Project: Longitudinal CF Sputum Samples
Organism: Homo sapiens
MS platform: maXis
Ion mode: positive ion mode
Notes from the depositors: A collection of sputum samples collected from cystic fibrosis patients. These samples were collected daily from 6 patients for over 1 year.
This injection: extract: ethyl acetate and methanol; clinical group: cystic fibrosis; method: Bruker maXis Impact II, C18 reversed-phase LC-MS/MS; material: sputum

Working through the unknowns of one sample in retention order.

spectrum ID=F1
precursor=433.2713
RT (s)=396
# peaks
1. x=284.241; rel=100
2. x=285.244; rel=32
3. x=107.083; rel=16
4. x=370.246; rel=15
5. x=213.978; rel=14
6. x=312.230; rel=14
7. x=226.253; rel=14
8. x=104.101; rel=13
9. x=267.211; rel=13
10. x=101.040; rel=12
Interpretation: Not annotated.

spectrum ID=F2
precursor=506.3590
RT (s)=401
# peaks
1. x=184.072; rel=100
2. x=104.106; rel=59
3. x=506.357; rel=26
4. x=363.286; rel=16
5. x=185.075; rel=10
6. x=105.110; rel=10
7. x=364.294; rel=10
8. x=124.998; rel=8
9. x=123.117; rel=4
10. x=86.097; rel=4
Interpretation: A weak lead: LPC O-18:2, C26H52NO6P, [M+H]+. Confidence 0.65.
Peak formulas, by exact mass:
  104.106 C5H14NO+
  506.357 precursor

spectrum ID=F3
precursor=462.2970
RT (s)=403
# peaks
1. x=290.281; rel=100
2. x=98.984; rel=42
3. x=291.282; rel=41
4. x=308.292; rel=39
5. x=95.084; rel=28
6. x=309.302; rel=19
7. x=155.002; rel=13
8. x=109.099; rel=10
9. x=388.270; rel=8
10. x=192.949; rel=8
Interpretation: Best ion formula, uncertain: C23H45NO6P+.

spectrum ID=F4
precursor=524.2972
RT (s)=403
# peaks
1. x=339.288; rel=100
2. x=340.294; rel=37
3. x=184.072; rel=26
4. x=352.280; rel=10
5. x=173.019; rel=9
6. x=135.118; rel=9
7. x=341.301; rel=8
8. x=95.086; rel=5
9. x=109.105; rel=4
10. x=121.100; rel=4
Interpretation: The ion is C24H47NO9P+. This scan alone may not settle the call. Confidence 0.97.
Peak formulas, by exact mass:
  121.100 C9H13+
  339.288 C21H39O3+

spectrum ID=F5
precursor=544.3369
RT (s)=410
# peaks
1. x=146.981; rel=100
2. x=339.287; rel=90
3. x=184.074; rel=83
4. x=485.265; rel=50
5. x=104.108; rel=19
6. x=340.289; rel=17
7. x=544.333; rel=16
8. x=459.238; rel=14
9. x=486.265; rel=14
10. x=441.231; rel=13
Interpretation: Ion C26H52NNaO7P+, likely [M+Na]+ of C26H52NO7P; structure open. This scan alone may not settle the call. Confidence 0.91.
Peak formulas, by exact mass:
  104.108 C5H14NO+
  146.981 C2H5NaO4P+
  339.287 C19H40NaO3+
  485.265 C23H43NaO7P+
  544.333 precursor

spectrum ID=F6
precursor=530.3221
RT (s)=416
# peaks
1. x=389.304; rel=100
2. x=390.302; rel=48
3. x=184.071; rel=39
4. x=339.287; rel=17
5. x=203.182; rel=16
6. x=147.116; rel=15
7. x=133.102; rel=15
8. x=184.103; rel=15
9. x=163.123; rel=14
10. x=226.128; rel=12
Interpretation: The ion is C27H49NO7P+. Class: Glycerophospholipids. This scan alone may not settle the call. Confidence 0.97.
Peak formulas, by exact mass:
  147.116 C11H15+
  389.304 C25H41O3+

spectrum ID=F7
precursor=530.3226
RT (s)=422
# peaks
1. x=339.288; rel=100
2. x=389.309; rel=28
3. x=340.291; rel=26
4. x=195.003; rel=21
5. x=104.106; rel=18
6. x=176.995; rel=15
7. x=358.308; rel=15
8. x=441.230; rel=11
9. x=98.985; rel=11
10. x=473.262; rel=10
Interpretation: The ion is C27H49NO7P+. This scan alone may not settle the call. Confidence 0.97.
Peak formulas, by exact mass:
  104.106 C5H14NO+
  176.995 C5H6O5P+
  339.288 C21H39O3+

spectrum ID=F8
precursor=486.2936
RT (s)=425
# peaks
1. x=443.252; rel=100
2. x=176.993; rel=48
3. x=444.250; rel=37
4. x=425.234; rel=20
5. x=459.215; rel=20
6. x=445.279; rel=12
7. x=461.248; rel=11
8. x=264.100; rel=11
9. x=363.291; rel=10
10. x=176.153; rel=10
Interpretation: Best ion formula, uncertain: C23H46NNaO6P+. Class: Glycerophospholipids. Confidence 0.61.
Peak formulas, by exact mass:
  176.993 C3H7NaO5P+
  443.252 C21H41NaO6P+
  444.250 C20H40NNaO6P+
